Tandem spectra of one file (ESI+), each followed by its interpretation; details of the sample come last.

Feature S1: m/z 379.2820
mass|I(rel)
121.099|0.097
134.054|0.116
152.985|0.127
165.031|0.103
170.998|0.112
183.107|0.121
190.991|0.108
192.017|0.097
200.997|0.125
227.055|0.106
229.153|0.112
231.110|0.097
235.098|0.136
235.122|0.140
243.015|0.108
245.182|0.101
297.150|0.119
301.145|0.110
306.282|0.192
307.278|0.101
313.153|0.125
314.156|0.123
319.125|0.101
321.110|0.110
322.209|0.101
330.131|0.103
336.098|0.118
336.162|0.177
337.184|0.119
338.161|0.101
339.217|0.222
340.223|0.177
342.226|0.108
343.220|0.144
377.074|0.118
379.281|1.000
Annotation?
Best ion formula, uncertain: C23H39O4+. This scan alone may not settle the call. Some main peaks are unassigned, so the spectrum may be mixed. tR 11.8 min.

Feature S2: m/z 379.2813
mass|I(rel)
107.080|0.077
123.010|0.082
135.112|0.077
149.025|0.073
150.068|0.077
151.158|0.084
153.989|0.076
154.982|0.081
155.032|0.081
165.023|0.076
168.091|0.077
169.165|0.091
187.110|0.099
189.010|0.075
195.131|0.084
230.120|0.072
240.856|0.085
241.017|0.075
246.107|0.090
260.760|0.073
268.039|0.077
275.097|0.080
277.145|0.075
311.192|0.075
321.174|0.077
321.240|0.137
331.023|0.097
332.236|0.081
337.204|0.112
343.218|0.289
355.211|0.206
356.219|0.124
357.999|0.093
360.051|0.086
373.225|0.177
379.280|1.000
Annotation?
By mass alone: 107.080 C3H11N2O2+. tR 10.6 min.

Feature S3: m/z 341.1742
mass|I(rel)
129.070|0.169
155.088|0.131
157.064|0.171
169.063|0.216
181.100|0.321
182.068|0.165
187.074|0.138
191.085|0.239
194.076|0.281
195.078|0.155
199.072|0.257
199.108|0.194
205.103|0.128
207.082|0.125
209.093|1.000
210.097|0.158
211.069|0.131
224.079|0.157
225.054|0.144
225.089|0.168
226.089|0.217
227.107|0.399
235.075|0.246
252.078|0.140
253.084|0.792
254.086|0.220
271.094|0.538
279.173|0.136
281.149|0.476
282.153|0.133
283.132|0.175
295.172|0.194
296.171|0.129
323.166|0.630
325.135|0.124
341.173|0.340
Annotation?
C21H25O4+; most likely C21H24O4 as [M+H]+. No structure assigned. tR 9.7 min.

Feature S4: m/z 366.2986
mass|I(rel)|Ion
95.084|0.144|C7H11+
98.058|0.133|
104.074|0.103|
114.052|0.096|
123.887|0.069|
133.101|0.132|C10H13+
137.102|0.090|
140.073|0.077|
143.002|0.082|
158.975|0.087|
165.046|0.072|
167.034|0.070|
168.138|0.121|C10H18NO+ loss of C12H22O2
169.010|0.074|
173.011|0.086|
175.069|0.074|
180.134|0.070|
193.123|0.083|C12H17O2+ loss of C10H23NO
199.136|0.071|
216.172|0.069|
222.178|0.070|
223.050|0.097|
223.177|0.076|
236.166|0.069|
263.205|0.077|
266.323|0.069|
281.120|0.081|
281.914|0.075|
290.991|0.081|
297.123|0.069|
306.277|1.000|C20H36NO+ loss of C2H4O2
307.276|0.100|
308.287|0.071|
314.142|0.072|
327.225|0.114|
337.214|0.072|
Which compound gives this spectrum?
Best ion formula, uncertain: C22H40NO3+. Confidence 0.78. tR 11.4 min.

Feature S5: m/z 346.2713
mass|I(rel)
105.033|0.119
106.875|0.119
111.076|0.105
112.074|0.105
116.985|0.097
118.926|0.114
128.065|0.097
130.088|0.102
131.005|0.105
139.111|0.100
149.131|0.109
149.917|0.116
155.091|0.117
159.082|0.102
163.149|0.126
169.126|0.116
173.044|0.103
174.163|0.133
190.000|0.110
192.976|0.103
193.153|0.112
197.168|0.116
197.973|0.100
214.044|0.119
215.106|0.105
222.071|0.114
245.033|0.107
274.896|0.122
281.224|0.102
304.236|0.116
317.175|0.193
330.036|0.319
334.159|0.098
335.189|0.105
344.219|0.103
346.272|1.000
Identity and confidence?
Best ion formula, uncertain: C22H36NO2+. This scan alone may not settle the call. Some main peaks are unassigned, so the spectrum may be mixed. tR 10.2 min.

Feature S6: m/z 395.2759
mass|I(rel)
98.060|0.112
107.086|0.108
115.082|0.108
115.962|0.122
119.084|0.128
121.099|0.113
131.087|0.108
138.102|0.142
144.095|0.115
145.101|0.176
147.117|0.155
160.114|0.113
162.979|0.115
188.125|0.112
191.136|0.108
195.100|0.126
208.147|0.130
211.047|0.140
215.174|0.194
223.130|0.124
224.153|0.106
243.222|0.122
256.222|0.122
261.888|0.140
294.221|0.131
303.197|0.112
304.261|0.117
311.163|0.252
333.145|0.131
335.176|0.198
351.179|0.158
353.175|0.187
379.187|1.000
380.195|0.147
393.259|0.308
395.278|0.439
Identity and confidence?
Best ion formula, uncertain: C23H39O5+. This scan alone may not settle the call. Some main peaks are unassigned, so the spectrum may be mixed. tR 9.8 min.

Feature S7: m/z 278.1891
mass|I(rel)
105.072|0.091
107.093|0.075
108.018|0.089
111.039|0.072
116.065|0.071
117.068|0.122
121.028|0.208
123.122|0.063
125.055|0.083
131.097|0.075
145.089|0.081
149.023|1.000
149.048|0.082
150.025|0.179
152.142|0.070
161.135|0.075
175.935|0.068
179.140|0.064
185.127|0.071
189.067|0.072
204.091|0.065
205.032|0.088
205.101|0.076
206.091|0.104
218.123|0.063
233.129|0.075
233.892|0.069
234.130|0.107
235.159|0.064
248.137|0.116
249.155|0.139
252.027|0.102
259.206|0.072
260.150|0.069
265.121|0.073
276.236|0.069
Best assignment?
Best ion formula, uncertain: C20H24N+. This scan alone may not settle the call. Some main peaks are unassigned, so the spectrum may be mixed. tR 10.8 min.

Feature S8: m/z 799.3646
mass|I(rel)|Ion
353.175|0.026|
371.185|0.054|C22H27O5+
372.187|0.032|
390.662|0.023|
393.166|1.000|
394.170|0.240|
395.171|0.048|
399.167|0.022|
399.663|0.029|
411.177|0.115|
412.179|0.055|
Annotation?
Best ion formula, uncertain: C44H56NaO12+. Confidence 0.65. tR 9.7 min.

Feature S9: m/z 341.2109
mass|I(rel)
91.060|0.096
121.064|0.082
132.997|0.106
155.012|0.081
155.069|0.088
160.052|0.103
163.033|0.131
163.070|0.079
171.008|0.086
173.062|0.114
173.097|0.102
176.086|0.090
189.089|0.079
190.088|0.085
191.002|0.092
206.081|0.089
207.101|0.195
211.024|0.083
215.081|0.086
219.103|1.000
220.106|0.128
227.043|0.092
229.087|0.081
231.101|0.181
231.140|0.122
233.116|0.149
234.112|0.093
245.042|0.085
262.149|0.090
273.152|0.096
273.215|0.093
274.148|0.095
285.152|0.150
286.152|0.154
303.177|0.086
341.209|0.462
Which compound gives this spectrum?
Composition C22H29O3+; not identified further. tR 12.0 min.

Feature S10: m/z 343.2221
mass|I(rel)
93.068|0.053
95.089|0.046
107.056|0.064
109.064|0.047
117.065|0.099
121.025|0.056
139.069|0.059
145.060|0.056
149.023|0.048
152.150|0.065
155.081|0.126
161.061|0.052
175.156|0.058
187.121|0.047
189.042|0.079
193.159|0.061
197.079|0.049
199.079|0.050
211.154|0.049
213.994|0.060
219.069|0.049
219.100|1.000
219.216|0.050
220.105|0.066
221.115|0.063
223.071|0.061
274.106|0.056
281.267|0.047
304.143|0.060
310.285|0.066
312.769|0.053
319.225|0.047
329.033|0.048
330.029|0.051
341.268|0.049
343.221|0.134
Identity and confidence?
Best ion formula, uncertain: C20H32NaO3+. This ion alone may not settle the call. tR 10.7 min.

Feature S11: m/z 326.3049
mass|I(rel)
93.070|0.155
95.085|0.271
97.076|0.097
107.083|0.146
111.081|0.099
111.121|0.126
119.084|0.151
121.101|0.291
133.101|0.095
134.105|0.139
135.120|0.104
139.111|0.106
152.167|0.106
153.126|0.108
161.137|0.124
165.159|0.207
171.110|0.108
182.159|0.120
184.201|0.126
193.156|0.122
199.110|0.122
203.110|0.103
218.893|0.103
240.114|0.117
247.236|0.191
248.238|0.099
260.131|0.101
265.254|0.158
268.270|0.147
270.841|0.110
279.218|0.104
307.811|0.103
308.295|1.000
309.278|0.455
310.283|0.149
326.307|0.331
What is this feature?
Composition C20H40NO2+; not identified further. tR 11.0 min.

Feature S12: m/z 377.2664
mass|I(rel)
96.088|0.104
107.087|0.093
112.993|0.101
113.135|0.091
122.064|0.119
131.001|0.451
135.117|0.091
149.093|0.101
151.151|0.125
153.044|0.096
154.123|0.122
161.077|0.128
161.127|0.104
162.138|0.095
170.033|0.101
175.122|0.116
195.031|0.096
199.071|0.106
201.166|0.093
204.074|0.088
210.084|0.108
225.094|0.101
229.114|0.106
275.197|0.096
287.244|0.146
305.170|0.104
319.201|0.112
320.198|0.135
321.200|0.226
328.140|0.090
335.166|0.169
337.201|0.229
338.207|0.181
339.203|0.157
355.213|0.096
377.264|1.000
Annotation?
Composition C21H38NaO4+; not identified further. This ion alone may not settle the call. Some main peaks are unassigned, so the spectrum may be mixed. tR 10.8 min.

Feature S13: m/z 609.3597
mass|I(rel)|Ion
89.935|0.052|
142.062|0.051|
155.039|0.050|
156.033|0.051|
159.012|0.055|C2H7O8+
177.042|0.056|
189.165|0.053|
202.080|0.070|
203.093|0.100|
222.080|0.057|
252.068|0.061|
253.047|0.052|
257.104|0.051|
273.087|0.054|
279.227|0.071|C16H32NaO2+
301.137|0.071|
305.173|0.057|
307.243|0.059|C23H31+
313.148|0.270|C12H25O9+
317.118|0.059|C12H22NaO8+
323.250|0.065|
325.144|0.116|C20H21O4+
327.223|0.059|
329.238|0.054|
343.006|0.057|
352.185|0.062|
369.221|0.056|C18H34NaO6+
373.285|0.052|C28H37+
409.183|0.051|C19H30NaO8+
464.065|0.051|
464.403|0.058|
551.358|0.257|C31H51O8+ loss of H3NaO2
566.259|0.055|
576.329|0.066|
592.213|0.051|
609.360|1.000|C31H54NaO10+ (precursor)
Identity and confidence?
C31H54NaO10+; most likely C31H54O10 as [M+Na]+. No structure assigned. This ion alone may not settle the call. Confidence 0.85. tR 10.1 min.

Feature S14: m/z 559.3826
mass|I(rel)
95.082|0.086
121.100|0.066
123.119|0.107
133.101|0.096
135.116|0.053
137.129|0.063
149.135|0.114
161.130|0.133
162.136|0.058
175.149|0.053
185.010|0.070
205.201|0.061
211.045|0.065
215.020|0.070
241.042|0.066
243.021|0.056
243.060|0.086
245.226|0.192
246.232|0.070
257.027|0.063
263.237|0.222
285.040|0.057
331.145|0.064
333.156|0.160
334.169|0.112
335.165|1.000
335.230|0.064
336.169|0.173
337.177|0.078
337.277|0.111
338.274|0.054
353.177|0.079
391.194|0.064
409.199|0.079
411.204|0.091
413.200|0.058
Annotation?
By mass alone: 135.116 C10H15+, 133.101 C10H13+, 121.100 C9H13+. tR 11.0 min.

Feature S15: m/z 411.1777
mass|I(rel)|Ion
99.942|0.085|
114.090|0.088|
121.106|0.093|
129.063|0.085|
137.055|0.067|
147.126|0.094|
156.088|0.068|
157.106|0.079|
160.087|0.072|
161.129|0.078|
173.139|0.073|
177.092|0.071|
180.988|0.077|
190.999|0.067|
203.178|0.066|C15H23+
221.225|0.070|
226.181|0.085|
232.890|0.089|
235.134|0.067|
245.116|0.067|C15H17O3+ loss of C7H11NaO3
247.075|0.070|
292.165|0.068|
295.135|0.068|
300.018|0.071|
301.096|0.068|
310.807|0.082|
317.200|0.073|
319.191|0.071|C19H27O4+ loss of C3HNaO2
321.184|0.071|
340.093|0.070|
387.043|0.070|
393.168|1.000|C22H26NaO5+ loss of H2O
393.212|0.099|
393.347|0.070|
394.169|0.182|
395.178|0.161|
What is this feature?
Best ion formula, uncertain: C22H28NaO6+. Confidence 0.65. tR 9.7 min.

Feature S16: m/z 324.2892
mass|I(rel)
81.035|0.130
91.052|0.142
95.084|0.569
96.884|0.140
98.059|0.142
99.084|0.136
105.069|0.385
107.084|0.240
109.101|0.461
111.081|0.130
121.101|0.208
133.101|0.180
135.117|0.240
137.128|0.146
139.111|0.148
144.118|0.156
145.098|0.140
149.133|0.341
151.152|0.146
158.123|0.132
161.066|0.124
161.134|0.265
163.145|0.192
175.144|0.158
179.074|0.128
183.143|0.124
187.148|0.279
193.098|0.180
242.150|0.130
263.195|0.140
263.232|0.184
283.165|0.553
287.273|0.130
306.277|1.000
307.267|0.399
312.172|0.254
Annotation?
Composition C20H38NO2+; not identified further. tR 10.2 min.

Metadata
Listed for the study as a whole: Homo sapiens, Rattus norvegicus
Mass spectrometer: maXis
Preparation in this study: Stool extracts, C18 reversed-phase UHPLC, Bruker maXis Impact QTOF, positive polarity LC-MS/MS.
Material: stool
Method: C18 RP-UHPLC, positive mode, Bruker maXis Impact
Title: Global Stool Dataset - C18-LC-MS/MS Positive polarity
Keywords: Stool
Repository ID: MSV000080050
